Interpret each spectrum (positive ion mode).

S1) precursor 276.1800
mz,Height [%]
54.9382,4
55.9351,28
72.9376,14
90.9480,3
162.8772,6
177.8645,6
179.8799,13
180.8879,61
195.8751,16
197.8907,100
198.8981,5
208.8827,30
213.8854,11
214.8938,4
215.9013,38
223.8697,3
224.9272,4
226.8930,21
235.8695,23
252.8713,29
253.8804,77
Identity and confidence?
Reads as inorganic or metal-containing ion. Confidence 0.80. RT 0.2 min.

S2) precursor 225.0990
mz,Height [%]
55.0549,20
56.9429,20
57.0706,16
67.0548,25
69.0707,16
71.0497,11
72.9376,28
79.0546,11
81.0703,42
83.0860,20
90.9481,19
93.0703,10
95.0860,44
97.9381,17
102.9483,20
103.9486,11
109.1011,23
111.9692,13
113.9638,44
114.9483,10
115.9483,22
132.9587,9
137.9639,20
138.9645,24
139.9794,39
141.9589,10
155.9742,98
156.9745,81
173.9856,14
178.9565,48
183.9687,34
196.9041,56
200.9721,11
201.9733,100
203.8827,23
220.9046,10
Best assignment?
Reads as inorganic or metal-containing ion. Confidence 0.80. RT 0.2 min.

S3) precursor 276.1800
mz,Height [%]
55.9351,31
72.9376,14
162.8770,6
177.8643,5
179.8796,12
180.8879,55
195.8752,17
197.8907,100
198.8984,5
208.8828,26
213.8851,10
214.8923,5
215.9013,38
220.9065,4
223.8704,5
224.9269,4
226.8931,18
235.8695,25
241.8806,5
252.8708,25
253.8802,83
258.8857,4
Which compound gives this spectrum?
Reads as inorganic or metal-containing ion. Confidence 0.80. RT 0.2 min.

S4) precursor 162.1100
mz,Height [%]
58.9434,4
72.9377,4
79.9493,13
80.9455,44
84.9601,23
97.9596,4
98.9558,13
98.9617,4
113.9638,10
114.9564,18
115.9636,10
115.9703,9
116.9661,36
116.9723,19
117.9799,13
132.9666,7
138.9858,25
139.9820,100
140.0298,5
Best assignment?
Reads as inorganic or metal-containing ion. Confidence 0.80. RT 0.2 min.

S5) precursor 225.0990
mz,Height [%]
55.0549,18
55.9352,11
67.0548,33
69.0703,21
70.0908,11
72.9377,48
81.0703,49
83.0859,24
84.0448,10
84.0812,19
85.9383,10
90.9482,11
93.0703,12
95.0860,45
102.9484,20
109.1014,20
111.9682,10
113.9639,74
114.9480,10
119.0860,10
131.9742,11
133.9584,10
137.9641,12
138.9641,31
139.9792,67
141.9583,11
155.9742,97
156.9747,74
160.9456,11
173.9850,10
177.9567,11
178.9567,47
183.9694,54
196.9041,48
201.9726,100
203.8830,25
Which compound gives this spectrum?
Reads as inorganic or metal-containing ion. Confidence 0.80. RT 0.2 min.

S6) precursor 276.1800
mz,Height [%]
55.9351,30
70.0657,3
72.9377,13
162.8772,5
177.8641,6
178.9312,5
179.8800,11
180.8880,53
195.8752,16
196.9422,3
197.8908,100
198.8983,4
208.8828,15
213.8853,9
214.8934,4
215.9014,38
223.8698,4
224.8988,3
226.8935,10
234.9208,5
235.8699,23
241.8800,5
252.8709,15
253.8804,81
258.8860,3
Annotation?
Reads as inorganic or metal-containing ion. Confidence 0.80. RT 0.2 min.

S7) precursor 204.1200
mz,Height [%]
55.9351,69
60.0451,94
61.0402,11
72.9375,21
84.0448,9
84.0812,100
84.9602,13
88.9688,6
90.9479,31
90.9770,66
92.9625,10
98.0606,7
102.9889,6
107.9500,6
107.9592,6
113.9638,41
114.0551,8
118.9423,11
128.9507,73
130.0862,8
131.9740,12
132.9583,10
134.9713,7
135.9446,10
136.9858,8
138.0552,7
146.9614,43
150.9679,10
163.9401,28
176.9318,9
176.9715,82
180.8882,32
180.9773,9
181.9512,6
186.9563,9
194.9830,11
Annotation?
Reads as inorganic or metal-containing ion. Confidence 0.80. RT 0.2 min.

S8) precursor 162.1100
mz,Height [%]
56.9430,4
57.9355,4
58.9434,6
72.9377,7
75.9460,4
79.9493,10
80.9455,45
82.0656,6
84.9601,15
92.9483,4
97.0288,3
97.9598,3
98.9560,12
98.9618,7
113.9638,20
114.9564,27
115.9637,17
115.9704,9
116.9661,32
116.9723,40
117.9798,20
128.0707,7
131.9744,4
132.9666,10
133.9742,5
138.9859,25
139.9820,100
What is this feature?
Reads as inorganic or metal-containing ion. Confidence 0.80. RT 0.2 min.

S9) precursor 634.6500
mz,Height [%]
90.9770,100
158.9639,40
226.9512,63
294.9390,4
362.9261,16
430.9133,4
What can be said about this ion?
Reads as inorganic or metal-containing ion. Confidence 0.80. RT 0.2 min.

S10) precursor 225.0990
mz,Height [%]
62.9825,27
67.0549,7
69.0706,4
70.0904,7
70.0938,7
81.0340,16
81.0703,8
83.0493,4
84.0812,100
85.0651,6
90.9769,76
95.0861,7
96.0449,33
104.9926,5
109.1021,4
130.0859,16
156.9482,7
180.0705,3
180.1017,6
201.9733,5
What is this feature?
Reads as inorganic or metal-containing ion. This scan alone may not settle the call. Confidence 0.78. RT 0.2 min.

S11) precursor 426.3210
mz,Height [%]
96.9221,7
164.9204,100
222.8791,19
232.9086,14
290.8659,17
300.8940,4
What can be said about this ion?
Ion formula probably C24H44NO5+. Much of the strong signal is not assigned to this ion. RT 0.3 min.

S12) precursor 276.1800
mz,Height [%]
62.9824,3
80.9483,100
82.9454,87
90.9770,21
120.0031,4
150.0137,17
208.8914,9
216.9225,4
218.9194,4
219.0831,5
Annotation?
Reads as inorganic or metal-containing ion. This scan alone may not settle the call. Confidence 0.78. RT 0.3 min.

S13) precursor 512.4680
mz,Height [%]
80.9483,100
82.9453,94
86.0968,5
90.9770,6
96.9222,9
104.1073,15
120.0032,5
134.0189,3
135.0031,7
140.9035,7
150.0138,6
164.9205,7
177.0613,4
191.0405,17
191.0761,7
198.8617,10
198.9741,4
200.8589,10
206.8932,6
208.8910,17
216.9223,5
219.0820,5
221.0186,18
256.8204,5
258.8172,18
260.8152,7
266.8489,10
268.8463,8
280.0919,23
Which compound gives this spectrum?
Fragments with one fitting formula: 104.1073 C5H14NO+, 86.0968 C5H12N+. Commonly read as 104.1073 (choline), though other structures fit. RT 0.3 min.

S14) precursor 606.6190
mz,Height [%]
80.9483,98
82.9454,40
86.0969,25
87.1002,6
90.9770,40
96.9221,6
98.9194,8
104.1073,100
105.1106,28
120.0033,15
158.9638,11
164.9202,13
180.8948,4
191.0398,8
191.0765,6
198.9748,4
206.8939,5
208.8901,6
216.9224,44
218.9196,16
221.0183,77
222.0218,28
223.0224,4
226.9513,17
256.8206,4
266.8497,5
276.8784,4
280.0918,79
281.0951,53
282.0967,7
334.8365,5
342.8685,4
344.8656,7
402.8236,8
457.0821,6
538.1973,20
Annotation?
Reads as inorganic or metal-containing ion. Confidence 0.80. RT 0.3 min.

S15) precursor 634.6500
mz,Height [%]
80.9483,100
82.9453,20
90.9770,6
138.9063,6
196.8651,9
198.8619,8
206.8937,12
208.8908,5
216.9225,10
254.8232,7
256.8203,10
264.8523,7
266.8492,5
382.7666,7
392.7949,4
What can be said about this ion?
Reads as inorganic or metal-containing ion. Confidence 0.80. RT 0.3 min.

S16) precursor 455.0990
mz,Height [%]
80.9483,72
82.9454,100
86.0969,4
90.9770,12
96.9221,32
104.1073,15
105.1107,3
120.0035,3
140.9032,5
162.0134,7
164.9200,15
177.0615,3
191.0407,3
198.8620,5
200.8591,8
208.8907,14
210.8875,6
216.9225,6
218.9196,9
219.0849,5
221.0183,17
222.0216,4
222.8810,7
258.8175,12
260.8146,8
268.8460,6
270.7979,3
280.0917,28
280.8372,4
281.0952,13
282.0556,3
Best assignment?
Reads as inorganic or metal-containing ion. Confidence 0.80. RT 0.3 min.

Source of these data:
Organism or sample type: Papio
Mass spectrometer: Q Exactive
Preparation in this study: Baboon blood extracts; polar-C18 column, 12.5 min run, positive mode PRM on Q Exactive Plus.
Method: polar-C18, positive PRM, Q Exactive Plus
Material: blood
Title: Massive UTEP BB Pos PRM 04192019
